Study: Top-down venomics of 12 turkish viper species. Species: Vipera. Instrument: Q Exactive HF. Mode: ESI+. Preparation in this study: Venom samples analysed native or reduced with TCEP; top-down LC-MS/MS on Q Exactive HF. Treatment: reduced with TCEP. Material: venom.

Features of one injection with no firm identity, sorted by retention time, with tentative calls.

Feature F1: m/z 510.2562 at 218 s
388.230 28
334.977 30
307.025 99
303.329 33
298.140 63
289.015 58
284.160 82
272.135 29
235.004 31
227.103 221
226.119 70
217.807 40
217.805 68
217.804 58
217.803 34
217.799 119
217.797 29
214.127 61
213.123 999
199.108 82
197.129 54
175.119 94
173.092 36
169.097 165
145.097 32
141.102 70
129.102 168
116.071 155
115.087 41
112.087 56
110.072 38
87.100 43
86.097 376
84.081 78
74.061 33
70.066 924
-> Small ions: 129.102 C6H13N2O+, 116.071 C5H10NO2+, 112.087 C5H10N3+, 86.097 C5H12N+, 84.081 C5H10N+, 70.066 C4H8N+. Commonly read as 86.097 (leucine or isoleucine immonium), 70.066 (proline immonium), though other structures fit. No confident formula. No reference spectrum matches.

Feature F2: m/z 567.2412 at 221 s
492.990 33
464.995 21
389.145 24
355.125 20
338.098 34
334.977 91
317.014 155 C9H7N3O10+•
316.966 50
251.068 24
227.103 51 C10H15N2O4+
226.082 46 C9H12N3O4+
214.127 57
213.123 999 C10H17N2O3+
209.092 31
209.056 27
181.097 31
116.071 202 C5H10NO2+
102.055 109 C4H8NO2+
84.045 37
70.066 506 C4H8N+
-> Tentative composition C24H35N6O10+.

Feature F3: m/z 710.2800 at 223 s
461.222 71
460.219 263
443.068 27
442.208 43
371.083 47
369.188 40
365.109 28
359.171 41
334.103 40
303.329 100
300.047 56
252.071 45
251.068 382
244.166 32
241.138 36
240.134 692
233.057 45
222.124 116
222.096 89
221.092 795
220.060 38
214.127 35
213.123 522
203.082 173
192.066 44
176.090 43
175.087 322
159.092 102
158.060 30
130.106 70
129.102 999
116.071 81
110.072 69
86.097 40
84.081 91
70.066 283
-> Small ions: 159.092 C10H11N2+, 129.102 C6H13N2O+, 116.071 C5H10NO2+, 110.072 C5H8N3+, 84.081 C5H10N+, 70.066 C4H8N+. Commonly read as 70.066 (proline immonium), though other structures fit. No confident formula. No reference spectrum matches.

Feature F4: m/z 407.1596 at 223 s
294.075 42 C9H16N3O6S+
276.065 108 C9H14N3O5S+
274.122 38
237.054 184 C7H13N2O5S+
220.028 79 C7H10NO5S+
217.275 38
202.017 73 C7H8NO4S+
174.022 21
172.116 27
171.113 416 C8H15N2O2+
161.038 218 C5H9N2O2S+
143.118 122 C7H15N2O+
134.045 346 C4H8NO4+
133.043 92 C4H9N2OS+
129.102 25
87.100 32
86.097 999 C5H12N+
84.081 20
76.022 90 C2H6NS+
70.066 39
-> Ion C15H27N4O7S+, likely [M+H]+ of C15H26N4O7S; structure open.

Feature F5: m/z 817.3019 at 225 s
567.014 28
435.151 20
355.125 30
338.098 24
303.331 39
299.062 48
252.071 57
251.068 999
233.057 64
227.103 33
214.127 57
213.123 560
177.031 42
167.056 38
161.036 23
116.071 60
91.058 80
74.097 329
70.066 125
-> Small ions: 116.071 C5H10NO2+, 74.097 C4H12N+, 70.066 C4H8N+. No confident formula. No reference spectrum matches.

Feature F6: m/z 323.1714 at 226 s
323.171 999 C15H23N4O4+ precursor
305.161 39 C15H21N4O3+
305.079 5
301.058 6
300.061 8
299.062 29
295.148 9
294.145 80 C14H20N3O4+
293.161 18 C14H21N4O3+
277.166 19 C14H21N4O2+
261.171 14 C14H21N4O+
251.068 17
237.143 7
236.139 56 C12H18N3O2+
233.057 42
219.132 17
219.036 13
218.129 143 C12H16N3O+
190.134 14 C11H16N3+
189.102 11 C11H13N2O+
177.126 6
177.031 32
175.119 27 C6H15N4O2+
161.036 22
159.021 14
143.026 7
134.045 11 C4H8NO4+
120.081 6 C8H10N+
112.087 8 C5H10N3+
95.061 9 C5H7N2+
86.097 7 C5H12N+
84.081 11 C5H10N+
70.066 59 C4H8N+
69.071 10 C5H9+
60.056 12
55.019 6 C3H3O+
-> Ion C15H23N4O4+, likely [M+H]+ of C15H22N4O4; structure open.

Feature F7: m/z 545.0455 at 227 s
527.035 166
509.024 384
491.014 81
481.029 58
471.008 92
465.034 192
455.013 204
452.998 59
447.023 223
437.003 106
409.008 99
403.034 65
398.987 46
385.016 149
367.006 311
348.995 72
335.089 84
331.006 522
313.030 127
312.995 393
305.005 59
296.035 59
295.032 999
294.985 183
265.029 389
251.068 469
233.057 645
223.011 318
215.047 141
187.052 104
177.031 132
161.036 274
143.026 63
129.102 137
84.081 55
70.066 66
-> Small ions: 84.081 C5H10N+, 70.066 C4H8N+. No confident formula. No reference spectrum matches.

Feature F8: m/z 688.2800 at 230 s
688.280 172 C28H38N11O10+ precursor
660.285 116 C27H38N11O9+
631.258 215 C26H35N10O9+
574.237 76
460.194 84
440.189 173
422.178 502
412.194 155
404.168 59
403.172 114
395.167 68
394.183 56
383.167 178
365.157 146
346.151 70
338.146 163
326.146 112
325.125 98
286.115 93
281.124 211
269.124 170
263.114 60
250.102 76
249.098 999
241.093 98
229.093 90
224.103 94 C10H14N3O3+
221.103 361
219.032 62
212.103 200 C9H14N3O3+
172.108 183 C7H14N3O2+
167.082 53 C8H11N2O2+
155.082 154 C7H11N2O2+
115.087 120 C5H11N2O+
110.072 57 C5H8N3+
70.066 640 C4H8N+
-> Tentative composition C28H38N11O10+.

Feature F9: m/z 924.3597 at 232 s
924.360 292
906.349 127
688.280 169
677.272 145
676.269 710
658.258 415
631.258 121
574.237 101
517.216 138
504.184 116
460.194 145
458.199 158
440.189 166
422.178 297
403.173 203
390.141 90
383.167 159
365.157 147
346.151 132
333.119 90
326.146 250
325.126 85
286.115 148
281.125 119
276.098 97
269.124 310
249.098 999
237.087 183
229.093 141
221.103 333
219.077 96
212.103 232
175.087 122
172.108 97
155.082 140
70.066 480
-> Small ions: 172.108 C7H14N3O2+, 70.066 C4H8N+. Commonly read as 70.066 (proline immonium), though other structures fit. No confident formula. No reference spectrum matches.

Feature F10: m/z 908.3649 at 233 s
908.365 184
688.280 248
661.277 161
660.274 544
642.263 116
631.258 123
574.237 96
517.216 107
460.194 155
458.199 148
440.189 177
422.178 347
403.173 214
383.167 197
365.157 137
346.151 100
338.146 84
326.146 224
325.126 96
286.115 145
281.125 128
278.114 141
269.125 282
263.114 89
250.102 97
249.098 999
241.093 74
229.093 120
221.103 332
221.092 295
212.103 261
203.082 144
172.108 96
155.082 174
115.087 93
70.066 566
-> Small ions: 172.108 C7H14N3O2+, 115.087 C5H11N2O+, 70.066 C4H8N+. Commonly read as 70.066 (proline immonium), though other structures fit. No confident formula. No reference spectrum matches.

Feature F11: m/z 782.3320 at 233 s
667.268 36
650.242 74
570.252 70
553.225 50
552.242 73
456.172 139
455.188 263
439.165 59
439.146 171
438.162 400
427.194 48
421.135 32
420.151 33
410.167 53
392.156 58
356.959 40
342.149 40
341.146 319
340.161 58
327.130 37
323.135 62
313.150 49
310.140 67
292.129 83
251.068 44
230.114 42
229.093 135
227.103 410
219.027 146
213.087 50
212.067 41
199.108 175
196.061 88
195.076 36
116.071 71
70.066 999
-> Small ions: 116.071 C5H10NO2+, 70.066 C4H8N+. Commonly read as 70.066 (proline immonium), though other structures fit. No confident formula. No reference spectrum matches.

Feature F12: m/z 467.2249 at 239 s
467.225 205 C20H31N6O7+ precursor
449.214 36
421.219 36
396.168 28
303.331 23
243.109 219 C9H15N4O4+
225.124 27
225.098 194
221.103 24
217.115 34
217.114 34
217.107 59 C10H17O5+
217.105 31
213.123 71 C10H17N2O3+
207.088 24
197.129 67 C10H17N2O2+
197.103 63
179.093 33
172.116 24
171.113 26
157.080 32
156.077 999 C6H10N3O2+
144.121 27
143.118 40 C7H15N2O+
133.061 80 C4H9N2O3+
129.102 34
111.075 22
110.072 554 C5H8N3+
86.097 87 C5H12N+
84.081 35
70.066 95 C4H8N+
60.045 122 C2H6NO+
-> Tentative composition C20H31N6O7+. A better scan would help confirm this.

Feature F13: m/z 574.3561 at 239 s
574.356 108 C25H48N7O8+ precursor
461.272 81 C19H37N6O7+
384.224 54 C17H30N5O5+
341.255 154 C17H33N4O3+
333.177 90
326.969 209
326.146 82 C13H20N5O5+
324.974 51
323.244 56
315.166 50
303.330 53
298.151 38
269.124 55
260.124 65 C10H18N3O5+
256.166 172 C12H22N3O3+
249.098 136
243.190 37
242.186 286 C12H24N3O2+
238.155 51 C12H20N3O2+
234.109 115 C8H16N3O5+
228.134 301 C10H18N3O3+
221.103 75
217.082 122 C8H13N2O5+
216.098 161 C8H14N3O4+
211.108 49 C10H15N2O3+
210.160 36
155.082 65 C7H11N2O2+
129.102 999 C6H13N2O+
117.103 48 C5H13N2O+
116.071 48 C5H10NO2+
115.087 39
102.055 36
86.097 162 C5H12N+
84.081 180 C5H10N+
72.081 236 C4H10N+
70.066 339 C4H8N+
-> Tentative composition C25H48N7O8+.

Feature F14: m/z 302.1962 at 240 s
302.196 316 C15H28NO5+ precursor
128.107 34
124.120 22
123.117 300 C9H15+
103.095 38
102.092 999 C5H12NO+
81.070 42 C6H9+
62.061 95 C2H8NO+
-> Tentatively CC1(C)CC(OC(=O)CCC(=O)O)CC(C)(C)N1CCO (C15H27NO5, [M+H]+).
Chance of each structure for C15H27NO5 [M+H]+: CC1(C)CC(OC(=O)CCC(=O)O)CC(C)(C)N1CCO 66%; CC1(C)CC(O)CC(C)(C)N1CCOC(=O)CCC(=O)O 5%; CCON1C(C)(C)CC(OC(=O)CCC(=O)O)CC1(C)C 4%; CC(O)N1C(C)(C)CC(OC(=O)CCC(=O)O)CC1(C)C 3%; not listed 22%

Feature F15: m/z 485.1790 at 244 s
485.179 415 C17H30N6NaO7S+ precursor
469.156 101
468.152 733 C17H27N5NaO7S+
450.142 25
397.171 110
396.168 999 C15H27N5NaO4S+
378.157 35
372.139 56
371.136 583
370.152 46 C13H25N5NaO4S+
362.180 36
353.125 111
331.006 49
329.010 22
325.130 180
319.138 24
312.995 23
303.331 40
268.127 165
250.116 25
213.123 28
129.102 26
116.071 37
110.072 52 C5H8N3+
86.097 60 C5H12N+
84.081 61 C5H10N+
84.045 32
72.081 97 C4H10N+
70.066 235 C4H8N+
52.017 21
-> Ion C17H30N6NaO7S+, likely [M+Na]+ of C17H30N6O7S; structure open. Class: Polypeptides. Another ion of the same compound would help confirm this.

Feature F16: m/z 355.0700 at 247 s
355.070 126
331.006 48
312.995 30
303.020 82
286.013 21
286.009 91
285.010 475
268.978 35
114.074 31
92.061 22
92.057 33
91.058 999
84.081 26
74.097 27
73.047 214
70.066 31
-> Reads as siloxane background ion.
